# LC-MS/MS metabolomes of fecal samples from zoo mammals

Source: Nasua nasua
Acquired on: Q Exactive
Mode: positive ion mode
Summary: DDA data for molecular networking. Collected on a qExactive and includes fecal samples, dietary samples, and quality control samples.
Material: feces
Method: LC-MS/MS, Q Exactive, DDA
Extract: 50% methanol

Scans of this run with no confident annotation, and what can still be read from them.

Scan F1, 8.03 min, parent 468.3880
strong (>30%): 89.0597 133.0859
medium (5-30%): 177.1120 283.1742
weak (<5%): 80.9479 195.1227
Likely formula C24H50O7 ([M+NH4]+, ion C24H54NO7+). Class: Organooxygen compounds. (p = 0.89).
Ranked candidates for C24H50O7 [M+NH4]+: Hexaethylene glycol monododecyl ether, CCCCCCCCCCCCOCCOCCOCCOCCOCCOCCO 0.15; CCCCCCCCCCC(C)OCCOCCOCCOCCOCCOCCO (in silico) 0.05; CCCCCCCC(CCCC)OCCOCCOCCOCCOCCOCCO 0.04; none of these 0.76
Peaks: 283.1742 C12H27O7+

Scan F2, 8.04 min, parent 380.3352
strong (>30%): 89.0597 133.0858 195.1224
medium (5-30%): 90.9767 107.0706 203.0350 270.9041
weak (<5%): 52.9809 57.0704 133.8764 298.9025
[M+NH4]+ of C20H42O5; a weak lead is 3,6,9,12-Tetraoxatetracosan-1-ol, CCCCCCCCCCCCOCCOCCOCCOCCO or something close to it. Class: Organooxygen compounds. (p = 0.67).
Ranked candidates for C20H42O5 [M+NH4]+: 3,6,9,12-Tetraoxatetracosan-1-ol, CCCCCCCCCCCCOCCOCCOCCOCCO 0.67; 2-[2-[2-(2-dodecan-2-yloxyethoxy)ethoxy]ethoxy]ethanol, CCCCCCCCCCC(C)OCCOCCOCCOCCO 0.09; 2-[2-[2-(2-dodecan-3-yloxyethoxy)ethoxy]ethoxy]ethanol, CCCCCCCCCC(CC)OCCOCCOCCOCCO 0.06; none of these 0.18
Peaks: 57.0704 C4H9+; 107.0706 C4H11O3+; 195.1224 C8H19O5+

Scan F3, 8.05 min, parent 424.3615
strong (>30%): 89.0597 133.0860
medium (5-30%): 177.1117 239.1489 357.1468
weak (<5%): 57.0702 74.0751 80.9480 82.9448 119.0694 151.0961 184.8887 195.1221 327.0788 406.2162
[M+NH4]+ of C22H46O6; probably Laureth-5, CCCCCCCCCCCCOCCOCCOCCOCCOCCO or a near isomer. Class: Organooxygen compounds. (p = 0.76).
Ranked candidates for C22H46O6 [M+NH4]+: Laureth-5, CCCCCCCCCCCCOCCOCCOCCOCCOCCO 0.48; CCCCCCCCCCC(C)OCCOCCOCCOCCOCCO 0.17; CCCCCCCCCC(CC)OCCOCCOCCOCCOCCO 0.09; CCCCCCCC(CCCC)OCCOCCOCCOCCOCCO 0.04; none of these 0.22
Peaks: 239.1489 C10H23O6+

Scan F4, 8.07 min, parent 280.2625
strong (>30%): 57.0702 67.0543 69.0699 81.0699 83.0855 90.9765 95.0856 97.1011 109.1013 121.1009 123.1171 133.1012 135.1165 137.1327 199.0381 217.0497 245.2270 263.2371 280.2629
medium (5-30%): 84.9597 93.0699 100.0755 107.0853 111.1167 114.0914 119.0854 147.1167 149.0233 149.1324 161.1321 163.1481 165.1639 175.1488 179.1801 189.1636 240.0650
The ion is C18H34NO+. This scan alone may not settle the call. (p = 0.98).
Peaks: 57.0702 C4H9+; 67.0543 C5H7+; 69.0699 C5H9+; 81.0699 C6H9+; 83.0855 C6H11+; 93.0699 C7H9+; 95.0856 C7H11+; 97.1011 C7H13+; 100.0755 C5H10NO+; 107.0853 C8H11+; 109.1013 C8H13+; 111.1167 C8H15+; 114.0914 C6H12NO+; 119.0854 C9H11+; 121.1009 C9H13+; 123.1171 C9H15+; 133.1012 C10H13+; 135.1165 C10H15+; 137.1327 C10H17+; 147.1167 C11H15+; 149.1324 C11H17+; 163.1481 C12H19+; 165.1639 C12H21+; 179.1801 C13H23+; 245.2270 C18H29+; 263.2371 C18H31O+; 280.2629 C18H34NO+ precursor

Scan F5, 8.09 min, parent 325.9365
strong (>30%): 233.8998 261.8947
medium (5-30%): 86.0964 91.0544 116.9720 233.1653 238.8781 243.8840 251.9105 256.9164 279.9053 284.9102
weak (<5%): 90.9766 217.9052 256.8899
Reads as inorganic or metal-containing ion. (p = 0.80)

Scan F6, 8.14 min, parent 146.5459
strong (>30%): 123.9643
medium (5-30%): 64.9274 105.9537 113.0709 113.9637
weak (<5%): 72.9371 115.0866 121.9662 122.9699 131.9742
Reads as inorganic or metal-containing ion. (p = 0.80)

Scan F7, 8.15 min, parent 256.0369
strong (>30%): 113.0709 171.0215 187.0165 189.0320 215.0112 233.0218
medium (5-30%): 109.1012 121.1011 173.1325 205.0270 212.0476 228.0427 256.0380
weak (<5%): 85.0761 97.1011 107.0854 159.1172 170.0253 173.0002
Precursor loses CO2 to 212.0476. Small ions: 113.0709 C5H9N2O+. Ranked ion formulas (unconfirmed): C9H10N3O4S+ (62% of fragment height). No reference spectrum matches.

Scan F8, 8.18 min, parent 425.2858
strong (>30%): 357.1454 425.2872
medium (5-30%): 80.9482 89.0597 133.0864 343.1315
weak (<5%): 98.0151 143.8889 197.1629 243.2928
Best ion formula, uncertain: C22H42NaO6+.

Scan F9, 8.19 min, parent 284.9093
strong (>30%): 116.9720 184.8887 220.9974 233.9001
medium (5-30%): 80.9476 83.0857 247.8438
Reads as inorganic or metal-containing ion. (p = 0.80)

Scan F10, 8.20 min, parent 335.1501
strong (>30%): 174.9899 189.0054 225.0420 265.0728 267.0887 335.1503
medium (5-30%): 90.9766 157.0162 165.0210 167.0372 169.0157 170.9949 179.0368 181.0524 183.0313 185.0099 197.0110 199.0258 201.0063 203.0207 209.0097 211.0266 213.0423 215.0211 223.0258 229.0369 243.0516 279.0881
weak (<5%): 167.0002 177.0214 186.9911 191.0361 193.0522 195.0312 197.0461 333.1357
Reads as metal adduct ion. (p = 0.57)

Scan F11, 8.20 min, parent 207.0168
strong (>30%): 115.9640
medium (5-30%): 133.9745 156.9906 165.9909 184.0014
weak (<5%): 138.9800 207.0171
Reads as inorganic or metal-containing ion. (p = 0.80)

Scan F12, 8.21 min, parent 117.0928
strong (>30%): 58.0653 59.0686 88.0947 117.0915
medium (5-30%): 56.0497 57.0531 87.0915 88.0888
The ion is C5H11N2O+. The selected precursor is its M+2 isotope peak.

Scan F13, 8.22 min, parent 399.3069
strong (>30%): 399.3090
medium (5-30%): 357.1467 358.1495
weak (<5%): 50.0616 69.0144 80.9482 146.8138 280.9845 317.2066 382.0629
The ion is C21H44NaO5+. This ion alone may not settle the call.

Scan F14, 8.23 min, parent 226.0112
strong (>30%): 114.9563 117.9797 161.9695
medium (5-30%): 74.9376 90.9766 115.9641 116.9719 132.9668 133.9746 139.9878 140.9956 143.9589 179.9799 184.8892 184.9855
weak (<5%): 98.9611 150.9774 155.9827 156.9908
Reads as inorganic or metal-containing ion. (p = 0.80)

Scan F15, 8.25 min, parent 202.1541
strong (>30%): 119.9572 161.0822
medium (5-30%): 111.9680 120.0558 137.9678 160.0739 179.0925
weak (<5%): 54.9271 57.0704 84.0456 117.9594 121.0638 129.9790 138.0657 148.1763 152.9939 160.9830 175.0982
Formula: undetermined. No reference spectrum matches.

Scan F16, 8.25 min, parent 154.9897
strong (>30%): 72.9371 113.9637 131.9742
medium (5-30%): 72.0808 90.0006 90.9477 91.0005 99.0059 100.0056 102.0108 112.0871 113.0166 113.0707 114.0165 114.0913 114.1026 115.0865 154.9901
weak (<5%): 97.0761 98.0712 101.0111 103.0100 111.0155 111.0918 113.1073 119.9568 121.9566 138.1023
Likely iron adduct ion: FeC4H7N2O+. (p = 0.91)
